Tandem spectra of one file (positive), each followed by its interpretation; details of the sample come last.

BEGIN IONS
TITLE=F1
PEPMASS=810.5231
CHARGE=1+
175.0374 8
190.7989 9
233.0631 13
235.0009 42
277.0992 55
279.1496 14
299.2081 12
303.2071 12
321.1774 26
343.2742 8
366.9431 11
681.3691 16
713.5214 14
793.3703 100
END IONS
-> Composition C40H76NO15+; not identified further. A better scan would help confirm this. Retention time: 356 s.

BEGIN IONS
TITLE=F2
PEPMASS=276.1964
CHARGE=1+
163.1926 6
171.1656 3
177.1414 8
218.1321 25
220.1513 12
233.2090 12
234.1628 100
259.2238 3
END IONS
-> Composition C17H26NO2+; not identified further. A better scan would help confirm this. Retention time: 332 s.
Peaks: 234.1628: C15H22O2+•

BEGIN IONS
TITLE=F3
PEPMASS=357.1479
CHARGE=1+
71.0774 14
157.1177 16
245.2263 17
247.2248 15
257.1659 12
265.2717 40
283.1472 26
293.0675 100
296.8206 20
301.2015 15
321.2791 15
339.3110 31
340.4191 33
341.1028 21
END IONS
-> Neutral losses: C2H2O3 to 283.1472. Retention time: 315 s.

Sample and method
Source: Homo sapiens
MS platform: LTQ Orbitrap Velos
This injection: strain: HEK293T-ACE2; material: cells; treatment: SARS-CoV-2 infection (USA-WA1/2020)
Title: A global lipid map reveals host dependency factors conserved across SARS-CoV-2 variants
